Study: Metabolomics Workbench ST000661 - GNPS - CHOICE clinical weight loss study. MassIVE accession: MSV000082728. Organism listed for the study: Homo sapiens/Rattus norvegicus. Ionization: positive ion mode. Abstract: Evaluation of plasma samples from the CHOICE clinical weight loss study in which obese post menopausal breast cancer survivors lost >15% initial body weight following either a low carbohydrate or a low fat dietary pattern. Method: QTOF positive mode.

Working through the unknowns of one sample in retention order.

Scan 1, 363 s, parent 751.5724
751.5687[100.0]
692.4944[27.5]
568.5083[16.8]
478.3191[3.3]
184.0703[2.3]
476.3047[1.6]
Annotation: Best ion formula, uncertain: C41H81N2NaO6P+.

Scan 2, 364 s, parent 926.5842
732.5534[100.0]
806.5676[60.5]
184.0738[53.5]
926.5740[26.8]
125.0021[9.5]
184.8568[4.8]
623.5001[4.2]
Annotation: Best ion formula, uncertain: C51H86NNaO10P+. This ion alone may not settle the call. Estimated probability 0.68.

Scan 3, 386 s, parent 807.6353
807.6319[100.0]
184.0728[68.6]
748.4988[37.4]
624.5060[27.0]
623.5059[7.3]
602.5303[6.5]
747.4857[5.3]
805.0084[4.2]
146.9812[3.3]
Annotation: Tentatively the lipid SM 42:5;O2 (C47H87N2O6P, [M+H]+). Estimated probability 0.69.
Peaks:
- m/z 184.0728 C5H15NO4P+
- m/z 623.5059 C37H70NO4P+•
- m/z 807.6319 C47H88N2O6P+ precursor

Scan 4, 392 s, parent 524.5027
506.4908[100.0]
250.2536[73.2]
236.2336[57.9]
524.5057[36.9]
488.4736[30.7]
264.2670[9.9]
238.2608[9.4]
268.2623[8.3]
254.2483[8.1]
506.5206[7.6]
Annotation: Tentatively the lipid Cer 33:1;O2 (C33H65NO3, [M+H]+). Estimated probability 0.51.
Peaks:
- m/z 250.2536 C17H32N+
- m/z 254.2483 C16H32NO+
- m/z 268.2623 C17H34NO+
- m/z 506.4908 C33H64NO2+ (loss of H2O)
- m/z 524.5057 C33H66NO3+ precursor

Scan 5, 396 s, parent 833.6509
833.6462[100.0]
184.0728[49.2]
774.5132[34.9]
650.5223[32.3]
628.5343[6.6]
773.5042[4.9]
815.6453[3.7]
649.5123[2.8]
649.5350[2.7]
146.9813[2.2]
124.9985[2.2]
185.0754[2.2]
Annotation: Tentatively the lipid SM 44:6;O2 (C49H89N2O6P, [M+H]+).

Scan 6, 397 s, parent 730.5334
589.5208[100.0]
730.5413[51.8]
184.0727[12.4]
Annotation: Best ion formula, uncertain: C40H77NO8P+. Estimated probability 0.71.
Peaks:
- m/z 184.0727 C5H15NO4P+
- m/z 589.5208 C38H69O4+ (loss of C2H8NO4P)
- m/z 730.5413 C40H77NO8P+ precursor

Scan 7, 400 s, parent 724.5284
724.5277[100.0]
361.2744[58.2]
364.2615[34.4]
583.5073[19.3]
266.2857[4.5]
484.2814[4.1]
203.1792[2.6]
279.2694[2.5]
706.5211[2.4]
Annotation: Tentatively the lipid PE O-36:5 (C41H74NO7P, [M+H]+). Estimated probability 0.59.
Peaks:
- m/z 203.1792 C15H23+
- m/z 279.2694 C19H35O+
- m/z 361.2744 C23H37O3+
- m/z 364.2615 C18H39NO4P+
- m/z 484.2814 C25H43NO6P+
- m/z 583.5073 C39H67O3+ (loss of C2H8NO4P)
- m/z 724.5277 C41H75NO7P+ precursor

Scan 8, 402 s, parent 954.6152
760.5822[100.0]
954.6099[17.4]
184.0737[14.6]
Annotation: Best ion formula, uncertain: C53H90NNaO10P+. This ion alone may not settle the call.

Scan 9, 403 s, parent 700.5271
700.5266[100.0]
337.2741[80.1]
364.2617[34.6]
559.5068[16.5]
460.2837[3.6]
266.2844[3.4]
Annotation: Tentatively the lipid PE O-34:3 (C39H74NO7P, [M+H]+). Estimated probability 0.58.
Peaks:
- m/z 266.2844 C18H36N+
- m/z 337.2741 C21H37O3+
- m/z 460.2837 C23H43NO6P+
- m/z 559.5068 C37H67O3+ (loss of C2H8NO4P)
- m/z 700.5266 C39H75NO7P+ precursor

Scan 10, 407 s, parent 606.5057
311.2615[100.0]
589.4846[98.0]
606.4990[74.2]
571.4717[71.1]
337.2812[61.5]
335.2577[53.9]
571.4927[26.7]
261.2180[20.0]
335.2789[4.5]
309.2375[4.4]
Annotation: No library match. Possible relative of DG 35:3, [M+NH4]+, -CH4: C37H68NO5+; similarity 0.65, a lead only. No formula scored well. Losses from the precursor: H2O + NH3 to 571.4717.

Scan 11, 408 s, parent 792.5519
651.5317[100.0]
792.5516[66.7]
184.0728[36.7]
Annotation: Best ion formula, uncertain: C45H79NO8P+. A better scan would help confirm this.

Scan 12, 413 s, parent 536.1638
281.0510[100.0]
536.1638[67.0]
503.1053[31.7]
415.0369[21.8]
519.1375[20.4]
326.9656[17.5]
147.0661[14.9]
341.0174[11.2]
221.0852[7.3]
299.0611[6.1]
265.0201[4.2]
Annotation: Likely siloxane background ion. Estimated probability 0.95.

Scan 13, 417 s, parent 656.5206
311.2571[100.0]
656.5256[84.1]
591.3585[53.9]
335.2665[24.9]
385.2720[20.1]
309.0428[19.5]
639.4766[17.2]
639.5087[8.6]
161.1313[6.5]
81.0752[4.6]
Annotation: Best ion formula, uncertain: C41H70NO5+. A better scan would help confirm this. Estimated probability 0.72.
Peaks:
- m/z 311.2571 C19H35O3+
- m/z 385.2720 C25H37O3+
- m/z 656.5256 C41H70NO5+ precursor

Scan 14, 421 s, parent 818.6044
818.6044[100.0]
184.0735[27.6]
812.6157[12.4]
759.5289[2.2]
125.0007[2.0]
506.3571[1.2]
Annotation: C48H85NO7P+; most likely C48H84NO7P as [M+H]+. No structure assigned. Likely class: Glycerophospholipids. Estimated probability 0.85.
Peaks:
- m/z 125.0007 C2H6O4P+
- m/z 184.0735 C5H15NO4P+
- m/z 759.5289 C45H76O7P+ (loss of C3H9N)
- m/z 818.6044 C48H85NO7P+ precursor

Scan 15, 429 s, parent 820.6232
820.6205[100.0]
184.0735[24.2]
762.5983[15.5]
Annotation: C48H87NO7P+; most likely C48H86NO7P as [M+H]+. No structure assigned. Likely class: Glycerophospholipids. A better scan would help confirm this. Estimated probability 0.85.
Peaks:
- m/z 184.0735 C5H15NO4P+
- m/z 820.6205 C48H87NO7P+ precursor

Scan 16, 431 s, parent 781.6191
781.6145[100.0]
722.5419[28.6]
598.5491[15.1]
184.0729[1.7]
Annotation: The ion is C43H87N2NaO6P+.
